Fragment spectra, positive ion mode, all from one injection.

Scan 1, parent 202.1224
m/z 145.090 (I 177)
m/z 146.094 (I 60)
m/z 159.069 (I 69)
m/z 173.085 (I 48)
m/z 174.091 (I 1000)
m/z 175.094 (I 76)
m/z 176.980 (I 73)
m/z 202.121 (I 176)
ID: Ion formula probably C13H16NO+. This spectrum alone may not be enough to confirm it. Eluted at 3.8 min.
Structure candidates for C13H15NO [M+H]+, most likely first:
  6-ethoxy-2,4-dimethylquinoline, CCOc1ccc2nc(C)cc(C)c2c1 (0.47)
  none of these (0.53)
Assigned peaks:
  174.091 C11H12NO+ loss of C2H4
  202.121 C13H16NO+ (precursor)

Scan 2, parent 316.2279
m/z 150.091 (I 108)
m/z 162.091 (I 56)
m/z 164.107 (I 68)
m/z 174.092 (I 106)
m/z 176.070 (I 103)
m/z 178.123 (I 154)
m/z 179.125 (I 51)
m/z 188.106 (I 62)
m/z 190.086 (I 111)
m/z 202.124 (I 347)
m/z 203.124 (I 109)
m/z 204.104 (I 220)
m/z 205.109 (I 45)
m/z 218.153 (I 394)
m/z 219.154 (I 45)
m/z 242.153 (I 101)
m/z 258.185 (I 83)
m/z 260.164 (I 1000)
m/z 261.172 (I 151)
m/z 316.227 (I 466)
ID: Ion formula probably C20H30NO2+. A better scan would help confirm this. Eluted at 4.9 min.
Assigned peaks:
  150.091 C9H12NO+
  162.091 C10H12NO+
  164.107 C10H14NO+
  174.092 C11H12NO+
  176.070 C10H10NO2+
  178.123 C11H16NO+
  188.106 C12H14NO+
  190.086 C11H12NO2+
  218.153 C14H20NO+ loss of C6H10O
  242.153 C16H20NO+ loss of C4H10O
  258.185 C17H24NO+ loss of C3H6O
  260.164 C16H22NO2+ loss of C4H8
  261.172 C16H23NO2+•
  316.227 C20H30NO2+ (precursor)

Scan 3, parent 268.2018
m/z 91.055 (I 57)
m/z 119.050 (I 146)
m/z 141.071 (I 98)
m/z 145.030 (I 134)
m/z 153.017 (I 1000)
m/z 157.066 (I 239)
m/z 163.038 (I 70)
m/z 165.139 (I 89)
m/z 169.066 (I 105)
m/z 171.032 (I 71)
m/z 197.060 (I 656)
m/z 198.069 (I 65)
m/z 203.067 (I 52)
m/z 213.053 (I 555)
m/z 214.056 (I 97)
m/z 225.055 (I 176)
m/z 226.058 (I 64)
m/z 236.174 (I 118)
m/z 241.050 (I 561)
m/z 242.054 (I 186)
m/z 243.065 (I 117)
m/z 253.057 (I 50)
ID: The ion is C14H26N3O2+. A better scan would help confirm this. Some main peaks are unassigned, so the spectrum may be mixed. Eluted at 4.9 min.

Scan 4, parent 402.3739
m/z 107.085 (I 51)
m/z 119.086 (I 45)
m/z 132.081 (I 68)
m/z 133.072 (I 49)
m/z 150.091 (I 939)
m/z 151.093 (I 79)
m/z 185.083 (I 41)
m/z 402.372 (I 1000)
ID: Ion C27H48NO+, likely [M+H]+ of C27H47NO; structure open. Eluted at 10.5 min.
Structure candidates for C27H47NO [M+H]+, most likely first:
  N-octadecyl-3-phenylpropanamide, CCCCCCCCCCCCCCCCCCNC(=O)CCc1ccccc1 (0.18)
  CCCCCCCCCCCCCCCCCCNC(=O)c1ccc(CC)cc1 (in silico) (0.11)
  none of these (0.71)
Assigned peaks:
  107.085 C8H11+
  119.086 C9H11+
  132.081 C9H10N+
  150.091 C9H12NO+
  402.372 C27H48NO+ (precursor)

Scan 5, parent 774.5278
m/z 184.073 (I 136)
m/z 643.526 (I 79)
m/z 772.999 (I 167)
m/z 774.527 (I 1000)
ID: Ion formula probably C41H77NO10P+. Eluted at 12.7 min.

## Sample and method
Source given for the study: food metagenome
Mass spectrometer: maXis
Method: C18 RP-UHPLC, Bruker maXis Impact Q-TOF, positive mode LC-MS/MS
Extract: ethanol
Material: food and beverage
Dataset: Global Foodomics dataset 3500
Tags: food
MassIVE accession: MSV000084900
